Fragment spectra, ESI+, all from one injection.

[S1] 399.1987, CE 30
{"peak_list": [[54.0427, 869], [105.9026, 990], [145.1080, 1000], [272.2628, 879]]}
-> Tentative composition C18H32NaO8+. Another ion of the same compound would help confirm this. Some main peaks are unassigned, so the spectrum may be mixed. The spectrum may be mixed. tR 1690 s.

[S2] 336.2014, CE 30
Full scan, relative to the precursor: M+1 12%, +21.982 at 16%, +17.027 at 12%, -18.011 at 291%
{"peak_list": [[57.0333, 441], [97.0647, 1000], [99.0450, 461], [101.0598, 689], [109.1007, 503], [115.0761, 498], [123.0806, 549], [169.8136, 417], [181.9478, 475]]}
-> Tentative composition C15H30NO7+. Another ion of the same compound would help confirm this. (p = 0.85). tR 1763 s.
Annotated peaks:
  123.0806: C8H11O+
  115.0761: C6H11O2+
  109.1007: C8H13+
  101.0598: C5H9O2+
  97.0647: C6H9O+
  57.0333: C3H5O+

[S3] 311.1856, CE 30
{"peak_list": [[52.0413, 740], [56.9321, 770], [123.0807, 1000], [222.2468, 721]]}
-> Tentative composition C17H27O5+. This scan alone may not settle the call. Some main peaks are unassigned, so the spectrum may be mixed. The spectrum may be mixed. tR 1625 s.

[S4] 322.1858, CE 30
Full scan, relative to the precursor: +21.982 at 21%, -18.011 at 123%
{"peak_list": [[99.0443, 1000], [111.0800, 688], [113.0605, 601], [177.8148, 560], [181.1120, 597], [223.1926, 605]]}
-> Tentative composition C14H28NO7+. This spectrum alone may not be enough to confirm it. tR 1766 s.

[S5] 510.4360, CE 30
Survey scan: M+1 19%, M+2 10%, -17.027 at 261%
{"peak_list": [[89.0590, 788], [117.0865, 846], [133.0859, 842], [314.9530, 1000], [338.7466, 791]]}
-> Tentative composition C27H60NO7+. This spectrum alone may not be enough to confirm it. Some main peaks are unassigned, so the spectrum may be mixed. tR 1562 s.

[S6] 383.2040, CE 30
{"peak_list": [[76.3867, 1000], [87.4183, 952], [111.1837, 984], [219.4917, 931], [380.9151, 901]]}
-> Ion formula C18H32NaO7+; adduct and structure open. Another ion of the same compound would help confirm this. Some main peaks are unassigned, so the spectrum may be mixed. The spectrum may be mixed. tR 1607 s.

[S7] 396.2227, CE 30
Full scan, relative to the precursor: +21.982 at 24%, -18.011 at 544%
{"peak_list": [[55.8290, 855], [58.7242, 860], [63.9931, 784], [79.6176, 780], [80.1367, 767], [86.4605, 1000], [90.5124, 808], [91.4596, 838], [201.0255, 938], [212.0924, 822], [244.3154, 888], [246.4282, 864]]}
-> Tentative composition C17H34NO9+. Another ion of the same compound would help confirm this. Some main peaks are unassigned, so the spectrum may be mixed. tR 1613 s.

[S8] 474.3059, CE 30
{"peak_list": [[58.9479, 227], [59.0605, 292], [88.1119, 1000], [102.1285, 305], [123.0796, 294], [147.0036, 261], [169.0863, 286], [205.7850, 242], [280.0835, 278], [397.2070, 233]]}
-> Low-mass fragments fit 88.1119 C5H14N+, 59.0605 C2H7N2+. No formula scored well. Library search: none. The spectrum may be mixed. tR 1695 s.

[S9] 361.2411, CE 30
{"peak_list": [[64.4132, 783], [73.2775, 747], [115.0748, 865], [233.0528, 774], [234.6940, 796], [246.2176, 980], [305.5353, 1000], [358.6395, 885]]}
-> Tentative composition C18H34NO6+. The selected precursor is its M+1 isotope peak. The spectrum may be mixed. tR 1634 s.

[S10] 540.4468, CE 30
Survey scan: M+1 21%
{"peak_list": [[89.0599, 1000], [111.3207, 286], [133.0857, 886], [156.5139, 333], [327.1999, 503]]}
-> [M+NH4]+ of C28H58O8; a weak lead is CCCCCCCCCCCCCCOCCOCCOCCOCCOCCOCCOCCO or something close to it. (p = 0.61). tR 1580 s.
Possible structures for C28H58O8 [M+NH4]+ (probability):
  CCCCCCCCCCCCCCOCCOCCOCCOCCOCCOCCOCCO: 0.61
  something else: 0.39
Annotated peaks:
  327.1999: C14H31O8+

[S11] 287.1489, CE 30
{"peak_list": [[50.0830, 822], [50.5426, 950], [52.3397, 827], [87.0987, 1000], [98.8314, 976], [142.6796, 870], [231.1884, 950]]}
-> Tentative composition C14H23O6+. Another ion of the same compound would help confirm this. Some main peaks are unassigned, so the spectrum may be mixed. The spectrum may be mixed. tR 1692 s.

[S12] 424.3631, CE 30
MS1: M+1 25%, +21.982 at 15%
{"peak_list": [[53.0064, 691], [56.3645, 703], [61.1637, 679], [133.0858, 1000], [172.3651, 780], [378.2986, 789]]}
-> Likely Laureth-5, CCCCCCCCCCCCOCCOCCOCCOCCOCCO or a close isomer (C22H46O6, [M+NH4]+). Some main peaks are unassigned, so the spectrum may be mixed. tR 1579 s.

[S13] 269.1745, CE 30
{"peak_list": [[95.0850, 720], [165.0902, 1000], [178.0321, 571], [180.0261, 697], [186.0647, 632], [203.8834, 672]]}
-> Tentative composition C15H25O4+. Some main peaks are unassigned, so the spectrum may be mixed. The spectrum may be mixed. tR 1748 s.

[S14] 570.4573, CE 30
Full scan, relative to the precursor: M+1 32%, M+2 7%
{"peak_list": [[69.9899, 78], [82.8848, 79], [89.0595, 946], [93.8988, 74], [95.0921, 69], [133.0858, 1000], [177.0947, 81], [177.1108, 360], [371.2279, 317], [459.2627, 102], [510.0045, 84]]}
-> Tentative composition C29H64NO9+. This spectrum alone may not be enough to confirm it. (p = 0.76). tR 1545 s.
Annotated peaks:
  177.1108: C8H17O4+
  133.0858: C6H13O3+
  89.0595: C4H9O2+

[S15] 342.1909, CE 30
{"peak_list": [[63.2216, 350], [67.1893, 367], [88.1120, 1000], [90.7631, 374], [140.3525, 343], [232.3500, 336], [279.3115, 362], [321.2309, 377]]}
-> Tentative composition C17H28NO6+. Some main peaks are unassigned, so the spectrum may be mixed. The spectrum may be mixed. tR 1634 s.

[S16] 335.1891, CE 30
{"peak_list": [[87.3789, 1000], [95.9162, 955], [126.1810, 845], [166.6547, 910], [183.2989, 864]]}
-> Ion formula C15H28NO7+; adduct and structure open. The selected precursor is its M+1 isotope peak. The spectrum may be mixed. tR 1763 s.

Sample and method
Organism: Caenorhabditis elegans
Mass spectrometer: Thermo Orbitrap ID-X Tribrid
Study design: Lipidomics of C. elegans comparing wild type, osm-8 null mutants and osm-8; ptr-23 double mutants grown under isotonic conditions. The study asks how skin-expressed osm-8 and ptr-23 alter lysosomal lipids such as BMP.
Sample: genotype: osm-8(dr170) ptr-23(dr180) double mutant; time: day 1 adult; method: positive mode lipidomics, C18; material: whole worms (day 1 adults); medium: NGM plates with OP50, 51 mM NaCl
Title: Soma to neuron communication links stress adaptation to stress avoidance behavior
